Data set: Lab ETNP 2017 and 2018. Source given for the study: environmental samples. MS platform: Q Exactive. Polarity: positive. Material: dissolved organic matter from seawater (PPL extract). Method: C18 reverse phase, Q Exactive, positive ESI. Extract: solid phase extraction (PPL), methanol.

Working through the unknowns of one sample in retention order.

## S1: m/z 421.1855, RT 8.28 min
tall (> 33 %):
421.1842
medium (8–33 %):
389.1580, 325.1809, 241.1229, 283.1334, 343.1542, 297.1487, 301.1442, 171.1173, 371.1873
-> Losses from the precursor: C6H12O6 to 241.1229. Fragments: 343.1542 C20H23O5+, 325.1809 C21H25O3+, 283.1334 C18H19O3+, 241.1229 C16H17O2+. C22H29O8+; most likely C22H28O8 as [M+H]+. No structure assigned.

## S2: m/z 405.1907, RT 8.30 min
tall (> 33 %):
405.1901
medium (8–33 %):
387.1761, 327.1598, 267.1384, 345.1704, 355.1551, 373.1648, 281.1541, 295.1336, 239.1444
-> Losses from the precursor: CH4O to 373.1648, C2H4O2 to 345.1704. Main product ions: 327.1598 C20H23O4+, 267.1384 C18H19O2+. Ion formula C22H29O7+; adduct and structure open. Likely class: Prenol lipids.

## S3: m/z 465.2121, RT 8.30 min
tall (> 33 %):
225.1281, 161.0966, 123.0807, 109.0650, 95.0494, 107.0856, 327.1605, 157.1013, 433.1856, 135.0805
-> Losses from the precursor: CH4O to 433.1856. C24H33O9+; most likely C24H32O9 as [M+H]+. No structure assigned.

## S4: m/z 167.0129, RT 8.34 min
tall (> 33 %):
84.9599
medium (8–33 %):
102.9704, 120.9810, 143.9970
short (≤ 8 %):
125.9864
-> Reads as inorganic or metal-containing ion.

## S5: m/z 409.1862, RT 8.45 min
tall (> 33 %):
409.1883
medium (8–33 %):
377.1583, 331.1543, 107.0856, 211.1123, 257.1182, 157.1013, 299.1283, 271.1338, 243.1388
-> Fragments: 331.1543 C19H23O5+, 107.0856 C8H11+. Best ion formula, uncertain: C21H29O8+.

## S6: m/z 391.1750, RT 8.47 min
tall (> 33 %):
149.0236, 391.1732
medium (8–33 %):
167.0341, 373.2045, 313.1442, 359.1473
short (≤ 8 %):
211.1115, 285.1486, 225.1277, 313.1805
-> Candidate ion formulas, none certain: C21H27O7+ (score 0.89, explains 81%). Top candidate: [M+H]+ of C21H26O7. If C21H27O7+: peaks explained: 313.1442 C19H21O4+, 167.0341 C8H7O4+, 149.0236 C8H5O3+.

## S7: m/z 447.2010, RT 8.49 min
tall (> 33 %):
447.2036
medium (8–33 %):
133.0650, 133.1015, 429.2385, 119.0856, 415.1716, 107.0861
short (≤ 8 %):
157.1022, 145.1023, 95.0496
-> Ion formula C24H31O8+; adduct and structure open. This scan alone may not settle the call.

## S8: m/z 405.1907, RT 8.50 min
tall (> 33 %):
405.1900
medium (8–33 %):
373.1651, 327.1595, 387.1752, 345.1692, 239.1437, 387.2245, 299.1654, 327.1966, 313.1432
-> Losses from the precursor: CH4O to 373.1651, C2H4O2 to 345.1692. C22H29O7+; most likely C22H28O7 as [M+H]+. No structure assigned.
Chance of each structure for C22H28O7 [M+H]+: COC(=O)C1CC(OC)C(=O)C2C1(C)CCC1C(=O)OC(c3ccoc3)CC12C (0.26); COC(=O)C=C1CCC2C(C(=O)C(=O)C3C(C)(C(=O)OC)C(=O)CCC23C)C1C (in silico) (0.03); something else (0.71)

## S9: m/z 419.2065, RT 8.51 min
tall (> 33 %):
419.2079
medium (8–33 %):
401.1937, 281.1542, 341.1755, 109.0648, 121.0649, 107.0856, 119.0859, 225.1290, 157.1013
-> Assigned ions: 341.1755 C21H25O4+, 281.1542 C19H21O2+, 121.0649 C8H9O+, 109.0648 C7H9O+. Best ion formula, uncertain: C23H31O7+.

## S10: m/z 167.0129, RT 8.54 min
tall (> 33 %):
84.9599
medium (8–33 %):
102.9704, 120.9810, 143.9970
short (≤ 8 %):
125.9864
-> Reads as inorganic or metal-containing ion.

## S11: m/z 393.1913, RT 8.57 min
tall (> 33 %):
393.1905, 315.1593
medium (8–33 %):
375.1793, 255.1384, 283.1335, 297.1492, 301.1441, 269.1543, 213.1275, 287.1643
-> Losses from the precursor: C6H12O6 to 213.1275. Fragments: 315.1593 C19H23O4+, 297.1492 C19H21O3+, 283.1335 C18H19O3+, 255.1384 C17H19O2+. C21H29O7+; most likely C21H28O7 as [M+H]+. No structure assigned.

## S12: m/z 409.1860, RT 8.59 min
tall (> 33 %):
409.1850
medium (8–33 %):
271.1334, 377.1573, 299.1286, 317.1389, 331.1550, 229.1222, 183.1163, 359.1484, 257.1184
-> Losses from the precursor: C6H12O6 to 229.1222. Assigned ions: 317.1389 C18H21O5+, 299.1286 C18H19O4+, 271.1334 C17H19O3+. C21H29O8+; most likely C21H28O8 as [M+H]+. No structure assigned.

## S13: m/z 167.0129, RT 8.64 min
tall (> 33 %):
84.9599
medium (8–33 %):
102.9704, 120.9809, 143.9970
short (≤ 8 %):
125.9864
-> Reads as inorganic or metal-containing ion.

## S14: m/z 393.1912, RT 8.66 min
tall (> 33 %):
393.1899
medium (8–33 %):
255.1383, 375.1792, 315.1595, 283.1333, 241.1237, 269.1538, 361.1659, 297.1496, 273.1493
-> Losses from the precursor: CH4O to 361.1659. Assigned ions: 315.1595 C19H23O4+, 283.1333 C18H19O3+, 269.1538 C18H21O2+, 255.1383 C17H19O2+. C21H29O7+; most likely C21H28O7 as [M+H]+. No structure assigned.

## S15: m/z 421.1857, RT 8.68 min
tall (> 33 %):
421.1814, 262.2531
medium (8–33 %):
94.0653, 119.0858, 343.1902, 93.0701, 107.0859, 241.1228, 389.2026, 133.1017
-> Losses from the precursor: C6H12O6 to 241.1228. Small ions: 133.1017 C10H13+, 119.0858 C9H11+, 107.0859 C8H11+, 94.0653 C6H8N+, 93.0701 C7H9+.

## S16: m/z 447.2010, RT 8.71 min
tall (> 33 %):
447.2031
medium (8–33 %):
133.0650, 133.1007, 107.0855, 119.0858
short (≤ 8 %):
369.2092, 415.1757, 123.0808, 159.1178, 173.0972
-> Losses from the precursor: CH4O to 415.1757. Assigned ions: 133.1007 C10H13+, 133.0650 C9H9O+. Best ion formula, uncertain: C24H31O8+.

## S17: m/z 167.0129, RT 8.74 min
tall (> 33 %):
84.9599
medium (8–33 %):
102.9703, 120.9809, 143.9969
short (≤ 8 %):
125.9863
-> Reads as inorganic or metal-containing ion.

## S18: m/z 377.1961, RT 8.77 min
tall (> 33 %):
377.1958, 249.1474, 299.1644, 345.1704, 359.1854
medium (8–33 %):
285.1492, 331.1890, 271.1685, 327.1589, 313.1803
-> Losses from the precursor: H2O to 359.1854, CH4O to 345.1704, CH2O2 + H2O to 313.1803. Peaks explained: 359.1854 C21H27O5+, 345.1704 C20H25O5+, 299.1644 C19H23O3+, 285.1492 C18H21O3+. C21H29O6+; most likely C21H28O6 as [M+H]+. No structure assigned.
Chance of each structure for C21H28O6 [M+H]+: picrasin B, COC1=C(C)C2CC(=O)OC3CC4C(C)CC(O)C(=O)C4(C)C(C1=O)C32C (0.11); 12alpha-Hydroxy-13,18-dehydroparain, C=C1C(O)C(O)C2C3(C)C(=O)C(OC)=CC(C)C3CC3OC(=O)CC1C32C (0.08); something else (0.81)

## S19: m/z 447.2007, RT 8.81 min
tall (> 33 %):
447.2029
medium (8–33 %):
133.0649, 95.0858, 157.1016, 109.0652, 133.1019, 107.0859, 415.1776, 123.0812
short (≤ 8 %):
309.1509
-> Ion formula C24H31O8+; adduct and structure open. This scan alone may not settle the call.

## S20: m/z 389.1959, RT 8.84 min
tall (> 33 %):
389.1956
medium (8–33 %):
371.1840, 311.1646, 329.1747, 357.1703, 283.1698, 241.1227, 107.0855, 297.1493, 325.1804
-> Losses from the precursor: CH4O to 357.1703, C2H4O2 to 329.1747, CH2O2 + H2O to 325.1804. Assigned ions: 357.1703 C21H25O5+, 329.1747 C20H25O4+, 311.1646 C20H23O3+, 283.1698 C19H23O2+, 241.1227 C16H17O2+, 107.0855 C8H11+. Ion formula C22H29O6+; adduct and structure open.

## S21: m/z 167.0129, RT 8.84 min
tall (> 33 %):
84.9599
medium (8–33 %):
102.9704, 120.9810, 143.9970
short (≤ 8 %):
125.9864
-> Reads as inorganic or metal-containing ion.

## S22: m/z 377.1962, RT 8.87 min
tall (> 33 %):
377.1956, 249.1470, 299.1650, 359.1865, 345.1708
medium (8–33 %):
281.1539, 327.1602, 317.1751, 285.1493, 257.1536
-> Losses from the precursor: H2O to 359.1865, CH4O to 345.1708, C2H4O2 to 317.1751. Fragment formulas: 359.1865 C21H27O5+, 345.1708 C20H25O5+, 299.1650 C19H23O3+. C21H29O6+; most likely C21H28O6 as [M+H]+. No structure assigned. Likely class: Prenol lipids.
Chance of each structure for C21H28O6 [M+H]+: picrasin B, COC1=C(C)C2CC(=O)OC3CC4C(C)CC(O)C(=O)C4(C)C(C1=O)C32C (0.11); 12alpha-Hydroxy-13,18-dehydroparain, C=C1C(O)C(O)C2C3(C)C(=O)C(OC)=CC(C)C3CC3OC(=O)CC1C32C (0.10); something else (0.79)

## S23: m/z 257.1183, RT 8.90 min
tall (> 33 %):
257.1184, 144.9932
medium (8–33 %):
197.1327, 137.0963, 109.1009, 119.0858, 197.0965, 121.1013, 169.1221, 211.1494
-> Losses from the precursor: C2H4O2 to 197.0965. Peaks explained: 144.9932 C3H6NaO3S+, 137.0963 C9H13O+, 109.1009 C8H13+. Best ion formula, uncertain: C11H22NaO3S+.

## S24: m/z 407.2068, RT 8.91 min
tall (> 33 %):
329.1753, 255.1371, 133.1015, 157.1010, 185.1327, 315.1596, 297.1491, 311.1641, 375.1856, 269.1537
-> Assigned ions: 329.1753 C20H25O4+, 315.1596 C19H23O4+, 297.1491 C19H21O3+, 185.1327 C14H17+, 157.1010 C12H13+, 133.1015 C10H13+. C22H31O7+; most likely C22H30O7 as [M+H]+. No structure assigned.

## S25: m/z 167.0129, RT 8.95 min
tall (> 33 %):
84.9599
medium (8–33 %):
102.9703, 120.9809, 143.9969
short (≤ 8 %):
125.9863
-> Reads as inorganic or metal-containing ion.

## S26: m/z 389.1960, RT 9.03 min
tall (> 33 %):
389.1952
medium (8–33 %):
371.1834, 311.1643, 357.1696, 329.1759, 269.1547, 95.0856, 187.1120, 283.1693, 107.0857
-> Losses from the precursor: CH4O to 357.1696, C2H4O2 to 329.1759. Main product ions: 357.1696 C21H25O5+, 311.1643 C20H23O3+. Ion formula C22H29O6+; adduct and structure open.

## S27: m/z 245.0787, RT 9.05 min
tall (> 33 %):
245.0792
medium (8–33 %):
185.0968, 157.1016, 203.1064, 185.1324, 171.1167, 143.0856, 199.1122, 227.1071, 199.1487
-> Best ion formula, uncertain: C12H14NaO4+.

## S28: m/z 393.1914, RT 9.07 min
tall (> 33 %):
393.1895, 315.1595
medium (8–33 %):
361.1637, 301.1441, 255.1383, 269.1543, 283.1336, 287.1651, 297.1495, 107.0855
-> Fragments: 315.1595 C19H23O4+, 301.1441 C18H21O4+, 255.1383 C17H19O2+. C21H29O7+; most likely C21H28O7 as [M+H]+. No structure assigned.

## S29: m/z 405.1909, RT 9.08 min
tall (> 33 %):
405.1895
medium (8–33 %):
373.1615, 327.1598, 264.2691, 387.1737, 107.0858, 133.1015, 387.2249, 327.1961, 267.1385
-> Fragment formulas: 327.1961 C21H27O3+, 327.1598 C20H23O4+, 267.1385 C18H19O2+, 133.1015 C10H13+, 107.0858 C8H11+. C22H29O7+; most likely C22H28O7 as [M+H]+. No structure assigned.

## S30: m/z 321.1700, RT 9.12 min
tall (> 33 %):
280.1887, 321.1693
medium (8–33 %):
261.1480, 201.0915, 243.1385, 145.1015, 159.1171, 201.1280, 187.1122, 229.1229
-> Losses from the precursor: C2H4O2 to 261.1480, C6H10O5 to 159.1171. Main product ions: 261.1480 C16H21O3+, 201.0915 C13H13O2+. C18H25O5+; most likely C18H24O5 as [M+H]+. No structure assigned.
